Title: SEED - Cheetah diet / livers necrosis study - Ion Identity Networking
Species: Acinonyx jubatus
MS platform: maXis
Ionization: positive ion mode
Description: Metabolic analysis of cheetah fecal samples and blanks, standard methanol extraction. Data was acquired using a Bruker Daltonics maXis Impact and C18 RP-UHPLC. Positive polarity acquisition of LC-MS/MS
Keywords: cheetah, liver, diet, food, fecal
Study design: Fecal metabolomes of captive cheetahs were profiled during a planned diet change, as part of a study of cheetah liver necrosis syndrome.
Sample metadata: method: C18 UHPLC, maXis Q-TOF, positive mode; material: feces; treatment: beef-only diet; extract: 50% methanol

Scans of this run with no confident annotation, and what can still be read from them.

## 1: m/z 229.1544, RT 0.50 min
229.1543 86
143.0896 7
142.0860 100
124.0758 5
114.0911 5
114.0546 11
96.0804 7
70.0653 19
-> [M]+ of C11H21N2O3; best candidate, uncertain: Tmap, CC(C(=O)N1CCCC1C(=O)[O-])[N+](C)(C)C.
Assigned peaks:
70.0653 C4H8N+
96.0804 C6H10N+
114.0546 C5H8NO2+
114.0911 C6H12NO+
124.0758 C7H10NO+
142.0860 C7H12NO2+ (C4H9NO lost)
229.1543 C11H21N2O3+ (precursor)
Possible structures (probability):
Tmap, CC(C(=O)N1CCCC1C(=O)[O-])[N+](C)(C)C as [M]+: 0.69
C[N+](C)(C)CCC(=O)N1CCCC1C(=O)O as [M]+ (in silico): 0.03
not listed: 0.28

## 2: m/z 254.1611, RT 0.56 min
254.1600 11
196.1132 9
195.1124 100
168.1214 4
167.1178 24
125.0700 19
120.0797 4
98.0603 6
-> [M+H]+ of C11H19N5O2; a weak lead is Verpacamide A, NC(N)=NCCCC1NC(=O)C2CCCN2C1=O or something close to it.
Assigned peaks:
98.0603 C5H8NO+
120.0797 C8H10N+
125.0700 C6H9N2O+
167.1178 C9H15N2O+ (C2H5N3O lost)
195.1124 C10H15N2O2+ (CH5N3 lost)
254.1600 C11H20N5O2+ (precursor)
Possible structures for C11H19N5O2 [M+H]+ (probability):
Verpacamide A, NC(N)=NCCCC1NC(=O)C2CCCN2C1=O: 0.67
not listed: 0.33

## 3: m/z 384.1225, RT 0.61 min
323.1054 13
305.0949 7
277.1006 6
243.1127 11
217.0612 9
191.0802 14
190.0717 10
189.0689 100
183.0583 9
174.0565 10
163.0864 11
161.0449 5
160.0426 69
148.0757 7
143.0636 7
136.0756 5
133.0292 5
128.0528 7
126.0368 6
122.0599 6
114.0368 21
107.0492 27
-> [M+H]+ of C16H21N3O6S; a weak lead is amoxicilloic acid, CC1(C)SC(C(NC(=O)C(N)c2ccc(O)cc2)C(=O)O)NC1C(=O)O or something close to it.
Assigned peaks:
107.0492 C7H7O+
114.0368 C5H8NS+
122.0599 C7H8NO+
126.0368 C6H8NS+
128.0528 C6H10NS+
133.0292 C8H5O2+
136.0756 C8H10NO+
143.0636 C6H11N2S+
148.0757 C9H10NO+
160.0426 C6H10NO2S+
163.0864 C9H11N2O+
183.0583 C8H11N2OS+
191.0802 C10H11N2O2+
217.0612 C11H9N2O3+
243.1127 C14H15N2O2+
277.1006 C14H17N2O2S+
305.0949 C15H17N2O3S+ (CH5NO3 lost)
323.1054 C15H19N2O4S+ (CH3NO2 lost)
Possible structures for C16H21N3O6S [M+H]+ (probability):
amoxicilloic acid, CC1(C)SC(C(NC(=O)C(N)c2ccc(O)cc2)C(=O)O)NC1C(=O)O: 0.59
not listed: 0.41

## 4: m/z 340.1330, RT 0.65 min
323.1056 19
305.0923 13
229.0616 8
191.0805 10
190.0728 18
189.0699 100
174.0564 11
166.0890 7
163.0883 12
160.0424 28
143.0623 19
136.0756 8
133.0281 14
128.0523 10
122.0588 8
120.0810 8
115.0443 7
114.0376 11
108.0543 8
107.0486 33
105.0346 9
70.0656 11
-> [M+H]+ of C15H21N3O4S; best candidate, uncertain: CC1(C)SC(CNC(=O)C(N)c2ccc(O)cc2)NC1C(=O)O.
Assigned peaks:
70.0656 C4H8N+
107.0486 C7H7O+
114.0376 C5H8NS+
120.0810 C8H10N+
128.0523 C6H10NS+
133.0281 C8H5O2+
136.0756 C8H10NO+
160.0424 C6H10NO2S+
166.0890 C6H16NO2S+
189.0699 C7H13N2O2S+
191.0805 C10H11N2O2+
229.0616 C12H9N2O3+
323.1056 C15H19N2O4S+ (NH3 lost)
Possible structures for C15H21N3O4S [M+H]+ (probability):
CC1(C)SC(CNC(=O)C(N)c2ccc(O)cc2)NC1C(=O)O: 0.61
not listed: 0.39

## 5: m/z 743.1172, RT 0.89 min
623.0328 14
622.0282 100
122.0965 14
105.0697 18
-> Low-mass fragments fit 122.0965 C8H12N+, 105.0697 C8H9+. Formula: undetermined. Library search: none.

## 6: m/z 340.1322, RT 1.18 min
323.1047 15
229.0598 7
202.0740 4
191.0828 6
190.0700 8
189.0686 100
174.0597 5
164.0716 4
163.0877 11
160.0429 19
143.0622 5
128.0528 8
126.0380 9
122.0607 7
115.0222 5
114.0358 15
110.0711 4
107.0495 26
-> [M+H]+ of C15H21N3O4S; best candidate, uncertain: CC1(C)SC(CNC(=O)C(N)c2ccc(O)cc2)NC1C(=O)O. Likely class: Carboxylic acids and derivatives.
Assigned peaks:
107.0495 C7H7O+
110.0711 C5H8N3+
122.0607 C7H8NO+
126.0380 C6H8NS+
128.0528 C6H10NS+
160.0429 C6H10NO2S+
189.0686 C7H13N2O2S+
229.0598 C12H9N2O3+
323.1047 C15H19N2O4S+ (NH3 lost)
Possible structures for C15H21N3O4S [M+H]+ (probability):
CC1(C)SC(CNC(=O)C(N)c2ccc(O)cc2)NC1C(=O)O: 0.62
not listed: 0.38

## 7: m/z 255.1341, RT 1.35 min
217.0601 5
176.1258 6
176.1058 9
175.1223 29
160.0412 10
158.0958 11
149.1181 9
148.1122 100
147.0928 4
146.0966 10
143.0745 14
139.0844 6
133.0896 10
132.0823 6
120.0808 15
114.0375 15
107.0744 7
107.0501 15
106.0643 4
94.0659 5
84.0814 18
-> Ion formula probably C12H19N2O4+.
Assigned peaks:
84.0814 C5H10N+
94.0659 C6H8N+
106.0643 C7H8N+
120.0808 C8H10N+
146.0966 C10H12N+
148.1122 C10H14N+
158.0958 C11H12N+ (CH7NO4 lost)
175.1223 C11H15N2+ (CH4O4 lost)
176.1058 C11H14NO+ (CH5NO3 lost)
Possible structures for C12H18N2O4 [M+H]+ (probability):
pyrraline, NC(CCCCn1c(C=O)ccc1CO)C(=O)O: 0.11
not listed: 0.89

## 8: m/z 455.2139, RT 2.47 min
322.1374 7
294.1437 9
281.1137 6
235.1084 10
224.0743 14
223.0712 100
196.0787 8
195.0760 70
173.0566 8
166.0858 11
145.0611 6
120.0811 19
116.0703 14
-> Low-mass fragments fit 120.0811 C8H10N+, 116.0703 C5H10NO2+. Commonly read as 120.0811 (phenylalanine immonium), though other structures fit. Formula: undetermined. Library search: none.

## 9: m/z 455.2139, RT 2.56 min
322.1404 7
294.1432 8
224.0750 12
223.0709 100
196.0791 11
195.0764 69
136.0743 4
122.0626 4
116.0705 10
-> Ion formula probably C20H31N4O8+. The call may need more than this one scan.
Assigned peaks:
116.0705 C5H10NO2+
195.0764 C9H11N2O3+
223.0709 C10H11N2O4+
294.1432 C14H20N3O4+
322.1404 C15H20N3O5+

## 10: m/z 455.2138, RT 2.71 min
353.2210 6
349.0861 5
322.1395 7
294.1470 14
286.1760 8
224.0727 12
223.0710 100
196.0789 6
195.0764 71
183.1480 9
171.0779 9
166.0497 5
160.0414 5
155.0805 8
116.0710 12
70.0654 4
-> Ion formula probably C20H31N4O8+. The call may need more than this one scan.
Assigned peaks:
70.0654 C4H8N+
116.0710 C5H10NO2+
155.0805 C7H11N2O2+
166.0497 C8H8NO3+
183.1480 C10H19N2O+
195.0764 C9H11N2O3+
223.0710 C10H11N2O4+
286.1760 C13H24N3O4+
322.1395 C15H20N3O5+

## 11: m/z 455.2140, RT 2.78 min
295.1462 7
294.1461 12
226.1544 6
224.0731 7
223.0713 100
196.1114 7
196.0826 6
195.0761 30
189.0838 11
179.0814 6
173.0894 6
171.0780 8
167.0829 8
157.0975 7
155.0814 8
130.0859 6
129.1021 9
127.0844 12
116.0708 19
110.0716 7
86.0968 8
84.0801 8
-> Ion formula probably C20H31N4O8+. The call may need more than this one scan.
Assigned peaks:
84.0801 C5H10N+
86.0968 C5H12N+
110.0716 C5H8N3+
116.0708 C5H10NO2+
129.1021 C6H13N2O+
130.0859 C6H12NO2+
155.0814 C7H11N2O2+
157.0975 C7H13N2O2+
179.0814 C9H11N2O2+
195.0761 C9H11N2O3+
196.1114 C14H14N+
223.0713 C10H11N2O4+
226.1544 C11H20N3O2+
Possible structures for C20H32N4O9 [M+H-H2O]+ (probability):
CC(C)C(NC(=O)C1CCCN1C(=O)C(CCC(=O)O)NC(=O)C(N)CCC(=O)O)C(=O)O (in silico): 0.10
not listed: 0.90

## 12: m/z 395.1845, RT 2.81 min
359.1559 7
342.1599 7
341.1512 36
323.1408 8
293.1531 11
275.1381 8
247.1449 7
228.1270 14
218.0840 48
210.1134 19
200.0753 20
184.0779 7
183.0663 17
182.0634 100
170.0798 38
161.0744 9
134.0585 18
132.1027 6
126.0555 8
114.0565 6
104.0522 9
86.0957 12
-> Precursor loses 3 H2O to 341.1512. Low-mass fragments fit 132.1027 C6H14NO2+, 126.0555 C6H8NO2+, 86.0957 C5H12N+. Formula: undetermined. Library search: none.

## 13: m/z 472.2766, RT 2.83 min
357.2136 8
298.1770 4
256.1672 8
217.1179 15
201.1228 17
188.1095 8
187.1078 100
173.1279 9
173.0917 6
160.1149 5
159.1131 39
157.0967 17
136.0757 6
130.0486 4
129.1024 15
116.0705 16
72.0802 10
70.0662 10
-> C21H38N5O7+; most likely C21H37N5O7 as [M+H]+. No structure assigned.
Assigned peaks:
72.0802 C4H10N+
116.0705 C5H10NO2+
129.1024 C6H13N2O+
136.0757 C8H10NO+
157.0967 C7H13N2O2+
159.1131 C7H15N2O2+
173.0917 C7H13N2O3+
173.1279 C8H17N2O2+
187.1078 C8H15N2O3+
201.1228 C9H17N2O3+
217.1179 C9H17N2O4+
357.2136 C16H29N4O5+
Possible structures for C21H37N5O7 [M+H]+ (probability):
CC(NC(=O)C(NC(=O)C(NC(=O)C(N)CO)C(C)C)C(C)C)C(=O)N1CCCC1C(=O)O (in silico): 0.07
CC(C)C(NC(=O)CN)C(=O)NC(C(=O)NC(C(=O)N1CCCC1C(=O)O)C(C)O)C(C)C (in silico): 0.04
CC(C)C(N)C(=O)NCC(=O)NC(C(=O)NC(C(=O)N1CCCC1C(=O)O)C(C)O)C(C)C (in silico): 0.03
not listed: 0.86

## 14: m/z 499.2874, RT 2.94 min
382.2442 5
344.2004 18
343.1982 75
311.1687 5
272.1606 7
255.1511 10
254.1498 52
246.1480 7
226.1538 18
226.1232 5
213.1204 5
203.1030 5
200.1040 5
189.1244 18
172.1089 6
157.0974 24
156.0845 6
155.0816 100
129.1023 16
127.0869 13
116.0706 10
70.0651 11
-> Ion formula probably C22H39N6O7+.
Assigned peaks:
70.0651 C4H8N+
116.0706 C5H10NO2+
127.0869 C6H11N2O+
129.1023 C6H13N2O+
155.0816 C7H11N2O2+
157.0974 C7H13N2O2+
226.1232 C15H16NO+
226.1538 C11H20N3O2+
246.1480 C15H20NO2+
254.1498 C12H20N3O3+
272.1606 C12H22N3O4+
343.1982 C15H27N4O5+
382.2442 C18H32N5O4+
Possible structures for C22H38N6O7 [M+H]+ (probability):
Hexapeptide-12, CC(N)C(=O)N1CCCC1C(=O)NCC(=O)NC(C(=O)NCC(=O)NC(C(=O)O)C(C)C)C(C)C: 0.12
CC(NC(=O)C(NC(=O)CN)C(C)C)C(=O)N1CCCC1C(=O)NCC(=O)NC(C(=O)O)C(C)C: 0.06
CC(NC(=O)C1CCCN1C(=O)CNC(=O)C(N)C(C)C)C(=O)NC(C(=O)NCC(=O)O)C(C)C: 0.05
CC(NC(=O)C(NC(=O)C1CCCN1C(=O)CN)C(C)C)C(=O)NCC(=O)NC(C(=O)O)C(C)C (in silico): 0.04
not listed: 0.73

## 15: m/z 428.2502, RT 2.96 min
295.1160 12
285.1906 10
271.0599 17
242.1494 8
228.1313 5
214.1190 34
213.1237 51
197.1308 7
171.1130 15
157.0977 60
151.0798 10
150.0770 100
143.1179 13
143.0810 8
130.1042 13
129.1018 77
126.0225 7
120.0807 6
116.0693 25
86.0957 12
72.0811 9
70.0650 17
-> [M+H]+ of C19H33N5O6; a weak lead is CC(C)C(NC(=O)CN)C(=O)NCC(=O)NC(C(=O)N1CCCC1C(=O)O)C(C)C or something close to it. Likely class: Polypeptides.
Assigned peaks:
70.0650 C4H8N+
72.0811 C4H10N+
86.0957 C5H12N+
120.0807 C8H10N+
129.1018 C6H13N2O+
143.0810 C6H11N2O2+
143.1179 C7H15N2O+
150.0770 C6H8N5+
157.0977 C7H13N2O2+
171.1130 C8H15N2O2+
213.1237 C10H17N2O3+
214.1190 C9H16N3O3+
228.1313 C5H18N5O5+
242.1494 C11H20N3O3+
285.1906 C13H25N4O3+
Possible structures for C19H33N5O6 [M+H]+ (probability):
CC(C)C(NC(=O)CN)C(=O)NCC(=O)NC(C(=O)N1CCCC1C(=O)O)C(C)C: 0.58
not listed: 0.42

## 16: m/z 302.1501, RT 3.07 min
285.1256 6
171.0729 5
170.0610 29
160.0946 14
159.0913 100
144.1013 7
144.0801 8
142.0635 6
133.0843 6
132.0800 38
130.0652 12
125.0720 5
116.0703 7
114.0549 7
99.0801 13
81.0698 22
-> [M+H]+ of C16H19N3O3; probably trp-pro, NC(Cc1c[nH]c2ccccc12)C(=O)N1CCCC1C(=O)O or a near isomer.
Assigned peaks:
81.0698 C6H9+
99.0801 C6H11O+
114.0549 C5H8NO2+
116.0703 C5H10NO2+
130.0652 C9H8N+
132.0800 C9H10N+
144.0801 C10H10N+
144.1013 C7H14NO2+
159.0913 C10H11N2+
Possible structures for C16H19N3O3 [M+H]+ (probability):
trp-pro, NC(Cc1c[nH]c2ccccc12)C(=O)N1CCCC1C(=O)O: 0.83
not listed: 0.17

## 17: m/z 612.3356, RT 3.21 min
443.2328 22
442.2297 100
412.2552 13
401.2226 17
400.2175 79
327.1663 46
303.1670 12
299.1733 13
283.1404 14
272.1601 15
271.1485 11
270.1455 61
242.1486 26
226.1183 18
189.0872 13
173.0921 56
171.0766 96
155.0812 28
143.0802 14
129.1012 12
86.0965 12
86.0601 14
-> Low-mass fragments fit 86.0965 C5H12N+, 86.0601 C4H8NO+. Formula: undetermined. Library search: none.

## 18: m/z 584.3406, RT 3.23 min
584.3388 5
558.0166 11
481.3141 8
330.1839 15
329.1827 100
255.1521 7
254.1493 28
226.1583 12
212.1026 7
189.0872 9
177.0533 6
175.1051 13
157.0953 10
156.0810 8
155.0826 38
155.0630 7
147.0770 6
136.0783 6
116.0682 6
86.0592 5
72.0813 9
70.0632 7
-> C26H46N7O8+; most likely C26H45N7O8 as [M+H]+. No structure assigned. Likely class: Polypeptides.
Assigned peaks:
72.0813 C4H10N+
86.0592 C4H8NO+
147.0770 C5H11N2O3+
156.0810 C11H10N+
212.1026 C9H14N3O3+
226.1583 C16H20N+
254.1493 C12H20N3O3+
329.1827 C14H25N4O5+
481.3141 C23H41N6O5+
584.3388 C26H46N7O8+ (precursor)
Possible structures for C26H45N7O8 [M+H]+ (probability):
CC(C)C(NC(=O)CNC(=O)C1CCCN1C(=O)C(NC(=O)C(NC(=O)CN)C(C)C)C(C)C)C(=O)NCC(=O)O (in silico): 0.15
not listed: 0.85

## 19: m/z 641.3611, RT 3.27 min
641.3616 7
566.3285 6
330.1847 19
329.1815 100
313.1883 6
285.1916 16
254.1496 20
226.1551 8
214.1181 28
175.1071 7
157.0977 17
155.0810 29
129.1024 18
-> [M+H]+ of C28H48N8O9; a weak lead is CC(C)C(NC(=O)CN)C(=O)NCC(=O)NC(C(=O)N1CCCC1C(=O)NCC(=O)NC(C(=O)NCC(=O)O)C(C)C)C(C)C or something close to it. Likely class: Polypeptides.
Assigned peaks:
129.1024 C6H13N2O+
155.0810 C7H11N2O2+
157.0977 C7H13N2O2+
175.1071 C7H15N2O3+
214.1181 C9H16N3O3+
226.1551 C11H20N3O2+
254.1496 C12H20N3O3+
285.1916 C13H25N4O3+
566.3285 C26H44N7O7+ (C2H5NO2 lost)
641.3616 C28H49N8O9+ (precursor)
Possible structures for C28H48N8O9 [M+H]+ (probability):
CC(C)C(NC(=O)CN)C(=O)NCC(=O)NC(C(=O)N1CCCC1C(=O)NCC(=O)NC(C(=O)NCC(=O)O)C(C)C)C(C)C: 0.59
not listed: 0.41

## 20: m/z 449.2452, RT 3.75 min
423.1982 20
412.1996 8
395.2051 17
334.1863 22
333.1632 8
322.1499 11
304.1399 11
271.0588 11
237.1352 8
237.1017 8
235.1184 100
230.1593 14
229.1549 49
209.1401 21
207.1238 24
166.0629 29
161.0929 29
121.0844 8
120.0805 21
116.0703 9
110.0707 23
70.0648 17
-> Likely magnesium adduct ion: MgC17H37N4O8+.

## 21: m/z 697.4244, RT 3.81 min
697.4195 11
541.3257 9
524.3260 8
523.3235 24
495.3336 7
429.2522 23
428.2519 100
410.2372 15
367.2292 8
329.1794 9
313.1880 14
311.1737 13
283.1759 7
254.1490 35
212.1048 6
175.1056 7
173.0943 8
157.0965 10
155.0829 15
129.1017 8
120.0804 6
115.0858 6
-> Ion formula probably C32H57N8O9+.
Assigned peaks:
115.0858 C5H11N2O+
120.0804 C8H10N+
129.1017 C6H13N2O+
157.0965 C7H13N2O2+
254.1490 C12H20N3O3+
367.2292 C13H31N6O6+
697.4195 C32H57N8O9+ (precursor)

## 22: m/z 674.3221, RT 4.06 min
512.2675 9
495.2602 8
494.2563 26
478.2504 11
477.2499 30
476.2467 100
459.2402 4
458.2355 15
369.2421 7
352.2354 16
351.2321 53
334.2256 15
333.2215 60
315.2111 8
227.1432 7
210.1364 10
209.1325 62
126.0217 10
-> Ion formula probably C32H52NO12S+.
Assigned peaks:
126.0217 C2H8NO3S+
209.1325 C16H17+
227.1432 C16H19O+
315.2111 C24H27+
333.2215 C24H29O+
351.2321 C24H31O2+
369.2421 C24H33O3+
494.2563 C26H40NO6S+
512.2675 C26H42NO7S+
Possible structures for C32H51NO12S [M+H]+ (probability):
CC(CCC(=O)NCCS(=O)(=O)O)C1CCC2C3C(O)CC4=CC(=O)CCC4(C)C3CC(OC3OC(CO)C(O)C(O)C3O)C12C (in silico): 0.08
CC(CCC(=O)NCCS(=O)(=O)O)C1CCC2C3C(OC4OC(CO)C(O)C(O)C4O)CC4=CC(=O)CCC4(C)C3CC(O)C12C (in silico): 0.04
not listed: 0.88
